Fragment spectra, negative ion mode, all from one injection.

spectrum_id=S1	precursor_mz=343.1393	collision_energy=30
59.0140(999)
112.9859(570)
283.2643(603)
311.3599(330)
Ion formula probably C16H23O8-. This scan alone may not settle the call. Some main peaks are unassigned, so the spectrum may be mixed. The spectrum may be mixed. It comes off at 20.1 min.

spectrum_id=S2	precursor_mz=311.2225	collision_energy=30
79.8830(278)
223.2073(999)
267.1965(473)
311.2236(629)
Likely formula C18H32O4 ([M-H]-, ion C18H31O4-). The spectrum may be mixed. It comes off at 20.1 min.
Assigned peaks: 311.2236 C18H31O4- (precursor) | 267.1965 C16H27O3- (loss of C2H4O) | 223.2073 C15H27O- (loss of C3H4O3)

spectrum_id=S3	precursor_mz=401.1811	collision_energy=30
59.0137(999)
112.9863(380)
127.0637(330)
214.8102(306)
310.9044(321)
The ion is C19H29O9-. This scan alone may not settle the call. Some main peaks are unassigned, so the spectrum may be mixed. The spectrum may be mixed. It comes off at 20.1 min.

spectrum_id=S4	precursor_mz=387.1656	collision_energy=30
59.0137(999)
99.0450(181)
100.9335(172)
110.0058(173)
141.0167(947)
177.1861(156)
Ion formula probably C18H27O9-. This scan alone may not settle the call. Some main peaks are unassigned, so the spectrum may be mixed. The spectrum may be mixed. It comes off at 20.1 min.

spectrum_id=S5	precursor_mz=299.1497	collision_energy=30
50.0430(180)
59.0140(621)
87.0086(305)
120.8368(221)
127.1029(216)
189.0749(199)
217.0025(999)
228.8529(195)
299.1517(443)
Ion formula probably C15H23O6-. This scan alone may not settle the call. The spectrum may be mixed. It comes off at 20.1 min.

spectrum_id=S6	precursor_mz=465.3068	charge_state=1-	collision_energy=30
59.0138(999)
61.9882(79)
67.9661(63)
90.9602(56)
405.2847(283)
Ranked ion formulas (unconfirmed): C23H45O9- (67% of fragment height). If right, neutral C23H46O9, [M-H]-. If C23H45O9-: main product ions: 405.2847 C21H41O7-, 59.0138 C2H3O2-. It comes off at 20.1 min.

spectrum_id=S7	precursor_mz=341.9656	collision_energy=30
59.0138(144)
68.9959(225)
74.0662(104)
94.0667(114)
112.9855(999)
Unassigned. The spectrum may be mixed. It comes off at 20.1 min.

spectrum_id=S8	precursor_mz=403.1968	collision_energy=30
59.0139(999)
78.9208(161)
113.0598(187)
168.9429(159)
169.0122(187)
The ion is C19H31O9-. This scan alone may not settle the call. The spectrum may be mixed. It comes off at 20.1 min.
Assigned peaks: 59.0139 C2H3O2-

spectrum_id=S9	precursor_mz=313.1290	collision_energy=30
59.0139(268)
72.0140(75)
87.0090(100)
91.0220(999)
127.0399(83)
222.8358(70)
The ion is C15H21O7-. Another ion of the same compound would help confirm this. Some main peaks are unassigned, so the spectrum may be mixed. The spectrum may be mixed. It comes off at 20.1 min.

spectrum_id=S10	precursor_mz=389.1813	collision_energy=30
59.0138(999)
Ion formula probably C18H29O9-. This scan alone may not settle the call. The spectrum may be mixed. It comes off at 20.1 min.
Assigned peaks: 59.0138 C2H3O2-

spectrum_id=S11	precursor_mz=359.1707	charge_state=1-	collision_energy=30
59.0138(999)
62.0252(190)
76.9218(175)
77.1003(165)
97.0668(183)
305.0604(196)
Ion formula probably C17H27O8-. The spectrum may be mixed. It comes off at 20.1 min.
Assigned peaks: 97.0668 C6H9O- | 59.0138 C2H3O2-

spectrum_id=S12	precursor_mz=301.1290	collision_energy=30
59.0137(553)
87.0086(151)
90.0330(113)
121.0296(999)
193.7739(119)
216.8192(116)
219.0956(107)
Ion formula probably C14H21O7-. The spectrum may be mixed. It comes off at 20.1 min.
Assigned peaks: 121.0296 C7H5O2- | 87.0086 C3H3O3- | 59.0137 C2H3O2-

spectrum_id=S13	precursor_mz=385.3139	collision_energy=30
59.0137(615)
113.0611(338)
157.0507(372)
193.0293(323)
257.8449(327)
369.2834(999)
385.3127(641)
Ion formula probably C23H45O2S-. This scan alone may not settle the call. The spectrum may be mixed. It comes off at 20.1 min.
Assigned peaks: 385.3127 C23H45O2S- (precursor) | 369.2834 C22H41O2S- (loss of CH4) | 113.0611 C6H9O2- | 59.0137 C2H3O2-

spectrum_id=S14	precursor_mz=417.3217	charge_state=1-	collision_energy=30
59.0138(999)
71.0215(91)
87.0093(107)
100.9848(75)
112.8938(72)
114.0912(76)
Ion formula probably C23H45O6-. The spectrum may be mixed. It comes off at 20.1 min.
Assigned peaks: 87.0093 C3H3O3- | 59.0138 C2H3O2-

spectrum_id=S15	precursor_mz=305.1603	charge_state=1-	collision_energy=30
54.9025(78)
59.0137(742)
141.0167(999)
Ion formula probably C14H25O7-. Some main peaks are unassigned, so the spectrum may be mixed. The spectrum may be mixed. It comes off at 20.1 min.

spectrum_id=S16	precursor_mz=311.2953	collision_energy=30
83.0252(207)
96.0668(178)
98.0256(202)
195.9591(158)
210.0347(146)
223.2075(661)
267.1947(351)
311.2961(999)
Likely formula C20H40O2 ([M-H]-, ion C20H39O2-). The spectrum may be mixed. It comes off at 20.1 min.

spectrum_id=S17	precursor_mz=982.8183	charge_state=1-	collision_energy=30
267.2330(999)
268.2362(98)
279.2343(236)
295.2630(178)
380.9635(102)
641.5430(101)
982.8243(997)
A weak lead: PE 53:1, C58H114NO8P, [M-H]-. It comes off at 20.1 min.
Assigned peaks: 982.8243 C58H113NO8P- (precursor) | 267.2330 C17H31O2-

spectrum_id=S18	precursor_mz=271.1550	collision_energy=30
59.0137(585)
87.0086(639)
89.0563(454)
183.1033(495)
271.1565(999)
Ion formula probably C14H23O5-. The spectrum may be mixed. It comes off at 20.1 min.
Assigned peaks: 271.1565 C14H23O5- (precursor) | 183.1033 C10H15O3- (loss of C4H8O2) | 87.0086 C3H3O3- | 59.0137 C2H3O2-

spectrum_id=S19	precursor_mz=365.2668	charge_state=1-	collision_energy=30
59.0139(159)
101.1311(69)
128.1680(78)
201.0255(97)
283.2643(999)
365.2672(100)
Ion formula probably C20H38NaO4-. Another ion of the same compound would help confirm this. It comes off at 20.1 min.
Assigned peaks: 365.2672 C20H38NaO4- (precursor) | 283.2643 C18H35O2- (loss of C2H3NaO2) | 59.0139 C2H3O2-

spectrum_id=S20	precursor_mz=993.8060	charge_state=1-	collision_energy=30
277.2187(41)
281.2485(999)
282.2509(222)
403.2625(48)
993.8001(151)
[M-H]- of C59H112NO8P; a weak lead is CCCCCCCCC=CCCCCCCCCCCC=COCC(COP(=O)(O)OCCNC(=O)CCCCCCCCCCCCC)OC(=O)CCCCC=CCCCCCCCCCCC or something close to it. The selected precursor is its M+1 isotope peak. It comes off at 20.1 min.

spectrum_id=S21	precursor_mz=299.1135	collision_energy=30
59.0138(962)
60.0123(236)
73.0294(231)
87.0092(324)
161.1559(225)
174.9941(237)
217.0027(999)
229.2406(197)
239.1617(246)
Ion formula probably C14H19O7-. This scan alone may not settle the call. The spectrum may be mixed. It comes off at 20.1 min.

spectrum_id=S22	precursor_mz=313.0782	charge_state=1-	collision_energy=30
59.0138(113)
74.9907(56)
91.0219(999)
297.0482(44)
Ranked ion formulas (unconfirmed): C11H21O6S2- (80% of fragment height). If right, neutral C11H22O6S2, [M-H]-. If C11H21O6S2-: fragment formulas: 91.0219 C3H7OS-, 74.9907 C2H3OS-, 59.0138 C2H3O2-. It comes off at 20.1 min.

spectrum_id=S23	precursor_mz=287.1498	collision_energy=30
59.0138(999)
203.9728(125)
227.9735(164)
Ion formula probably C14H23O6-. The spectrum may be mixed. It comes off at 20.1 min.
Assigned peaks: 59.0138 C2H3O2-

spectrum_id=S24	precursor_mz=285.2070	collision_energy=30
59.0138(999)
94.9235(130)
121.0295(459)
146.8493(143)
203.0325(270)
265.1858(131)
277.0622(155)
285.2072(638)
The ion is C16H29O4-. This scan alone may not settle the call. The spectrum may be mixed. It comes off at 20.1 min.
Assigned peaks: 285.2072 C16H29O4- (precursor) | 121.0295 C7H5O2- | 59.0138 C2H3O2-

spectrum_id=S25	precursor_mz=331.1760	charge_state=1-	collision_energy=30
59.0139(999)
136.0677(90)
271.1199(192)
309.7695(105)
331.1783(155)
Ion formula probably C16H27O7-. The spectrum may be mixed. It comes off at 20.1 min.
Assigned peaks: 331.1783 C16H27O7- (precursor) | 59.0139 C2H3O2-

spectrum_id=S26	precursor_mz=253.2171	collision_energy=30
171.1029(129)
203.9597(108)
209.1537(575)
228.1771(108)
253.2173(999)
The ion is C16H29O2-. May be an in-source fragment. It comes off at 20.1 min.

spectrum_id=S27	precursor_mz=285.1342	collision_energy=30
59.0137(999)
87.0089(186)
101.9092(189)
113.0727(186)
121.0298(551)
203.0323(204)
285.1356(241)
Ion formula probably C14H21O6-. The spectrum may be mixed. It comes off at 20.1 min.
Assigned peaks: 285.1356 C14H21O6- (precursor) | 121.0298 C7H5O2- | 87.0089 C3H3O3- | 59.0137 C2H3O2-

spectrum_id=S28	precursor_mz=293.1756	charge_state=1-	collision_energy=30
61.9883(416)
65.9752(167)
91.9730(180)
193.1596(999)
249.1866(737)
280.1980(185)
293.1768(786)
The ion is C17H25O4-. This scan alone may not settle the call. It comes off at 20.1 min.
Assigned peaks: 293.1768 C17H25O4- (precursor) | 249.1866 C16H25O2- (loss of CO2) | 193.1596 C13H21O-

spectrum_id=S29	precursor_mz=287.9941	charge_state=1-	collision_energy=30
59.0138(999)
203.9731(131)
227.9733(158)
Precursor loses C2H4O2 to 227.9733. Ranked ion formulas (unconfirmed): C8H8N3O5P2- (95% of fragment height). If right, neutral C8H9N3O5P2, [M-H]-. If C8H8N3O5P2-: peaks explained: 227.9733 C6H4N3O3P2-, 203.9731 C4H4N3O3P2-, 59.0138 C2H3O2-. It comes off at 20.1 min.

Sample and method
Instrument: Thermo Orbitrap ID-X Tribrid
Run type: pooled QC
Method: negative mode lipidomics, C18
Sample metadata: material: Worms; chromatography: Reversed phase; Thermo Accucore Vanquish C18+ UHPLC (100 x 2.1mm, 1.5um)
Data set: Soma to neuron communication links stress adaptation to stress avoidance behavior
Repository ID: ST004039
